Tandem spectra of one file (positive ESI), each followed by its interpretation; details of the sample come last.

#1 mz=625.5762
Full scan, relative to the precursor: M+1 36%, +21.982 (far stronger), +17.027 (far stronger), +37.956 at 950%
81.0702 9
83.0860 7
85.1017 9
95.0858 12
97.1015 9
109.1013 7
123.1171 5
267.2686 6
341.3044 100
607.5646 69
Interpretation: Ion formula probably C39H77O5+. RT = 841 s Collision energy 25.
Fragment ions: 81.0702 = C6H9+; 83.0860 = C6H11+; 85.1017 = C6H13+; 95.0858 = C7H11+; 97.1015 = C7H13+; 109.1013 = C8H13+; 123.1171 = C9H15+; 267.2686 = C18H35O+; 341.3044 = C21H41O3+; 607.5646 = C39H75O4+ (H2O lost)

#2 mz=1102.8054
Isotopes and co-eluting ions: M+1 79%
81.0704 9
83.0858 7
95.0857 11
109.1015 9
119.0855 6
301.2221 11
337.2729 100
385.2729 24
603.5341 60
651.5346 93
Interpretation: Low-mass fragments fit 119.0855 C9H11+, 109.1015 C8H13+, 95.0857 C7H11+, 83.0858 C6H11+, 81.0704 C6H9+. RT = 800 s Collision energy 25.

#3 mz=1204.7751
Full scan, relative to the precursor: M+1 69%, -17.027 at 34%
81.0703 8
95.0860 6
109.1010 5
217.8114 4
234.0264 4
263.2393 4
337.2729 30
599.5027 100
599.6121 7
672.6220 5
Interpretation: Low-mass fragments fit 95.0860 C7H11+, 81.0703 C6H9+. RT = 863 s Collision energy 25.

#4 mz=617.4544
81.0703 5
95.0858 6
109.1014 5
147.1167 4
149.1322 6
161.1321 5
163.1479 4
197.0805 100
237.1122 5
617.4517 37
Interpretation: Formula candidates: C41H61O4+ (89% of fragment height). Top candidate: [M+H]+ of C41H60O4. Assuming C41H61O4+: peaks explained: 237.1122 C13H17O4+, 197.0805 C10H13O4+, 163.1479 C12H19+, 161.1321 C12H17+, 149.1322 C11H17+, 147.1167 C11H15+, 109.1014 C8H13+, 95.0858 C7H11+, 81.0703 C6H9+. RT = 875 s Collision energy 25.

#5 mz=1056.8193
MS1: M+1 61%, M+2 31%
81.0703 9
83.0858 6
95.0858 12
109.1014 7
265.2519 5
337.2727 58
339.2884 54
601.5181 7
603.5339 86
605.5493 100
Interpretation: Low-mass fragments fit 109.1014 C8H13+, 95.0858 C7H11+, 83.0858 C6H11+, 81.0703 C6H9+. RT = 867 s Collision energy 25.

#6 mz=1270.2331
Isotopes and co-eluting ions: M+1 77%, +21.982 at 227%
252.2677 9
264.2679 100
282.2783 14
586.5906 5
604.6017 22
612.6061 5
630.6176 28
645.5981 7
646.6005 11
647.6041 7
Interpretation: Tentatively the lipid Cer 40:0;O2 (C40H81NO3, [2M+Na]+). Another ion of the same compound would help confirm this. RT = 799 s Collision energy 25.

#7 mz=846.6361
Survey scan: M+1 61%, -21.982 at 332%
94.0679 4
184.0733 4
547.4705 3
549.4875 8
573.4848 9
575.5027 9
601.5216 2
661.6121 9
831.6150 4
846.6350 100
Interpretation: Ion formula probably C50H89NO7P+. This spectrum alone may not be enough to confirm it. RT = 811 s Collision energy 25.
Fragment ions: 184.0733 = C5H15NO4P+; 549.4875 = C35H65O4+; 575.5027 = C37H67O4+; 601.5216 = C39H69O4+; 661.6121 = C43H81O4+; 831.6150 = C49H86NO7P+•; 846.6350 = C50H89NO7P+ precursor

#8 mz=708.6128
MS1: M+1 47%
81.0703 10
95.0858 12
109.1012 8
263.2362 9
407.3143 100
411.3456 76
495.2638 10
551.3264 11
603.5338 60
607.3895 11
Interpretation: Ion formula C43H82NO6+; adduct and structure open. RT = 824 s Collision energy 25.

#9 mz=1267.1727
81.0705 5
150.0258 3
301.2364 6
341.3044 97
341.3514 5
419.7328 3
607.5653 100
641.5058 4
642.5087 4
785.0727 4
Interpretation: Ion formula probably C78H156NO10+. Another ion of the same compound would help confirm this. Some main peaks are unassigned, so the spectrum may be mixed. RT = 841 s Collision energy 25.

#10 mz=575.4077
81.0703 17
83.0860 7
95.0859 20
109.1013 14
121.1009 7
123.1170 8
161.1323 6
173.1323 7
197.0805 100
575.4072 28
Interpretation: Formula candidates: C38H55O4+ (96% of fragment height). Assuming C38H55O4+: assigned ions: 197.0805 C10H13O4+, 173.1323 C13H17+, 161.1323 C12H17+, 123.1170 C9H15+, 121.1009 C9H13+, 109.1013 C8H13+, 95.0859 C7H11+, 83.0860 C6H11+, 81.0703 C6H9+. RT = 876 s Collision energy 25.

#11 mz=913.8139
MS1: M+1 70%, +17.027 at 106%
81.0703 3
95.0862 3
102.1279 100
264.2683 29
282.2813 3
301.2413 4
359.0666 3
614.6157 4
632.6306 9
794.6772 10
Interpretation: Likely formula C54H105NO8 ([M+NH4]+, ion C54H109N2O8+). RT = 803 s Collision energy 25.
Fragment ions: 102.1279 = C6H16N+; 264.2683 = C18H34N+

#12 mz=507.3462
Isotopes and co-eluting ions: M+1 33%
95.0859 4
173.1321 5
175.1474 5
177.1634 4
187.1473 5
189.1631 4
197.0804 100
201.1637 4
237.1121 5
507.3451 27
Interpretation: Formula candidates: C33H47O4+ (86% of fragment height). Assuming C33H47O4+: fragment formulas: 237.1121 C13H17O4+, 197.0804 C10H13O4+, 189.1631 C14H21+, 173.1321 C13H17+, 95.0859 C7H11+. RT = 875 s Collision energy 25.

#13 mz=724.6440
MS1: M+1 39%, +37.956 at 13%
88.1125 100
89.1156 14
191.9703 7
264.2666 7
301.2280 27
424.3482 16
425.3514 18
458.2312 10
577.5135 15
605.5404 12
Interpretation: Low-mass fragments fit 88.1125 C5H14N+. RT = 838 s Collision energy 25.

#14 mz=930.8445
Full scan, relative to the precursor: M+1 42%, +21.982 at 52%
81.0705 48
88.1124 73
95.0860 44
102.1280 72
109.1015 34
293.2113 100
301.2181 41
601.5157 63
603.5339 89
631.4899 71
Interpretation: Ion formula probably C59H112NO6+. RT = 836 s Collision energy 25.
Fragment ions: 81.0705 = C6H9+; 95.0860 = C7H11+; 109.1015 = C8H13+; 293.2113 = C18H29O3+; 603.5339 = C39H71O4+

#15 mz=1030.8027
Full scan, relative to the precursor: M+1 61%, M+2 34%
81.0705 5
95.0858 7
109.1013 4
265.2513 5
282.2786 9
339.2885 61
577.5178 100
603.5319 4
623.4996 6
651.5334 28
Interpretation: Low-mass fragments fit 95.0858 C7H11+, 81.0705 C6H9+. RT = 857 s Collision energy 25.

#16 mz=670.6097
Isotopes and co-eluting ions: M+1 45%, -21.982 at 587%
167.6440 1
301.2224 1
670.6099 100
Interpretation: Ion formula C42H81NNaO3+; adduct and structure open. Another ion of the same compound would help confirm this. RT = 798 s Collision energy 25.

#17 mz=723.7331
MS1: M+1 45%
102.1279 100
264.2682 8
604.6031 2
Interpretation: Formula candidates: C46H95N2O3+ (84% of fragment height). Top candidate: [M+H]+ of C46H94N2O3. Assuming C46H95N2O3+: main product ions: 264.2682 C18H34N+, 102.1279 C6H16N+. RT = 804 s Collision energy 25.

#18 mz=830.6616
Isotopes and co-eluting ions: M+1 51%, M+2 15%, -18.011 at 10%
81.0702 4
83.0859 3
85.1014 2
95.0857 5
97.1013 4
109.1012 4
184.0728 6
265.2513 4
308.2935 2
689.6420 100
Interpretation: Ion formula C47H93NO8P+; adduct and structure open. RT = 855 s Collision energy 25.

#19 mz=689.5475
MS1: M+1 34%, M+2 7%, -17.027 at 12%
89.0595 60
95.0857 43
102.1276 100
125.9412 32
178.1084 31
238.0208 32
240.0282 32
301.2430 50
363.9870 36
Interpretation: Ion formula probably C41H76NaO6+. The selected precursor is its M+2 isotope peak. RT = 845 s Collision energy 25.

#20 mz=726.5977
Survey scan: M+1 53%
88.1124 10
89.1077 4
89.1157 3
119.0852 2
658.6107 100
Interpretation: Low-mass fragments fit 88.1124 C5H14N+. Formula candidates: C41H80N3O7+ (67% of fragment height). RT = 832 s Collision energy 25.

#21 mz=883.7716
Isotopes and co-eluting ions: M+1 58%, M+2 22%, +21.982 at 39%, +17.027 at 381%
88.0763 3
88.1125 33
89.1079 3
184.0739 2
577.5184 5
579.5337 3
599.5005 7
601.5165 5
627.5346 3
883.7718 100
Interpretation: Low-mass fragments fit 89.1079 C4H13N2+, 88.1125 C5H14N+, 88.0763 C4H10NO+. RT = 868 s Collision energy 25.

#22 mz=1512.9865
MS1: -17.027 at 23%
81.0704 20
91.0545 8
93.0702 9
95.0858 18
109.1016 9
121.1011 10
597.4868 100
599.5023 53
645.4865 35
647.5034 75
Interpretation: Ion formula probably C85H144NO17P2+. Some main peaks are unassigned, so the spectrum may be mixed. RT = 857 s Collision energy 25.

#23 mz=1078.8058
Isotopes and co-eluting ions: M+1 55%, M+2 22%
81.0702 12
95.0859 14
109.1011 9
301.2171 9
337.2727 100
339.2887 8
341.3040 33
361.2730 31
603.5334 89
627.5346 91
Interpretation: Low-mass fragments fit 109.1011 C8H13+, 95.0859 C7H11+, 81.0702 C6H9+. RT = 817 s Collision energy 25.

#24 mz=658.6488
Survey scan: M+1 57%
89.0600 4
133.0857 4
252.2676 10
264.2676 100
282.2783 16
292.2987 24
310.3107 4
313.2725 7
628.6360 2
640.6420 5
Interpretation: Ion formula probably C44H84NO2+. Another ion of the same compound would help confirm this. RT = 855 s Collision energy 25.

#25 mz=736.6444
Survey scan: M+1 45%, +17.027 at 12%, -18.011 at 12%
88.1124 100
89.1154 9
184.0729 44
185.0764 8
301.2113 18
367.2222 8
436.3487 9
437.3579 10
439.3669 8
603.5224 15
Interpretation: Low-mass fragments fit 88.1124 C5H14N+. RT = 812 s Collision energy 25.

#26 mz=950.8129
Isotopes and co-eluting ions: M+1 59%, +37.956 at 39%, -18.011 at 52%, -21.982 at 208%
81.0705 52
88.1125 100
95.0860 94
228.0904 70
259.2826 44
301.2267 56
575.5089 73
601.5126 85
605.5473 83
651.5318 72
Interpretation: Ion formula probably C61H108NO6+. RT = 800 s Collision energy 25.

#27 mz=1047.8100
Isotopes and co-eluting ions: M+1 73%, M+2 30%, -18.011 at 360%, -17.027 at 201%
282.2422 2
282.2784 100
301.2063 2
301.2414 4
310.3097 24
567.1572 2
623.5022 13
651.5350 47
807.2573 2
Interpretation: Ion formula probably C61H112N2O9P+. Another ion of the same compound would help confirm this. RT = 821 s Collision energy 25.
Fragment ions: 282.2784 = C18H36NO+; 310.3097 = C20H40NO+

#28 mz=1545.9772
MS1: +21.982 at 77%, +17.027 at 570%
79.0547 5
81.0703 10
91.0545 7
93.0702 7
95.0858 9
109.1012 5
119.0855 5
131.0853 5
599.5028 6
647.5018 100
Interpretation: Ion formula probably C89H143O17P2+. Some main peaks are unassigned, so the spectrum may be mixed. RT = 865 s Collision energy 25.

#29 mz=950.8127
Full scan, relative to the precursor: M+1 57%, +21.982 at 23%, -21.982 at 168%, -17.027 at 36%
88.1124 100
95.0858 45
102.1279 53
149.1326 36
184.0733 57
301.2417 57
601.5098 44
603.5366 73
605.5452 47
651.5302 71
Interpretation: Low-mass fragments fit 149.1326 C11H17+, 102.1279 C6H16N+, 95.0858 C7H11+, 88.1124 C5H14N+. RT = 868 s Collision energy 25.

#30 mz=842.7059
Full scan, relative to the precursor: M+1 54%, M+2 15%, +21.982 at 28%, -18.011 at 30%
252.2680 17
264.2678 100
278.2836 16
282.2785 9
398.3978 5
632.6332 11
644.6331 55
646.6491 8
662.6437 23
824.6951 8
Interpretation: Ion formula C49H96NO9+; adduct and structure open. Likely class: Sphingolipids. RT = 816 s Collision energy 25.
Fragment ions: 252.2680 = C17H34N+; 278.2836 = C19H36N+; 282.2785 = C18H36NO+; 632.6332 = C42H82NO2+; 644.6331 = C43H82NO2+; 646.6491 = C43H84NO2+; 662.6437 = C43H84NO3+; 824.6951 = C49H94NO8+ (H2O lost)

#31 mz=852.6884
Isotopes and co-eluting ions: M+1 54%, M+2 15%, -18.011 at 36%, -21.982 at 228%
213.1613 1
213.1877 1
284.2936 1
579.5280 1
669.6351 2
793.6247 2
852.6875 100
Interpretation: Ion formula C48H95NNaO9+; adduct and structure open. Another ion of the same compound would help confirm this. RT = 810 s Collision energy 25.

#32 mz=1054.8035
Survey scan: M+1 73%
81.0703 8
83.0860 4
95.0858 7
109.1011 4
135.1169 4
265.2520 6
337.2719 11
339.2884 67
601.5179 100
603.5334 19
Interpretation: Low-mass fragments fit 95.0858 C7H11+, 81.0703 C6H9+. RT = 818 s Collision energy 25.

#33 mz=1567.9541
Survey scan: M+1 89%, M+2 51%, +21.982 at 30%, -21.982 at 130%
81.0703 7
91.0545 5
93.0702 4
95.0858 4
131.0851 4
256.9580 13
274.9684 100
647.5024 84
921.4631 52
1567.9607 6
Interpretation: Ion formula probably C89H142NaO17P2+. Another ion of the same compound would help confirm this. Some main peaks are unassigned, so the spectrum may be mixed. RT = 865 s Collision energy 25.

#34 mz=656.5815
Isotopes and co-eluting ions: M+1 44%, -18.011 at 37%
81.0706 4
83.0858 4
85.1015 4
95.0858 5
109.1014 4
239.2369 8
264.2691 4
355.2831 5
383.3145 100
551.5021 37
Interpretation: Ion formula C39H78NO6+; adduct and structure open. RT = 809 s Collision energy 25.

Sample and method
Organism: Mus musculus
Acquired on: Thermo Q Exactive Plus Orbitrap
This injection: treatment: 24 h fasting then N-acetylcysteine; genotype: wild type; time: 3 h NAC; method: positive mode, reversed phase C18; material: liver; chromatography: Reversed phase; ACQUITY UPLC CSH C18 (100 x 2.1mm,1.7um)
Dataset: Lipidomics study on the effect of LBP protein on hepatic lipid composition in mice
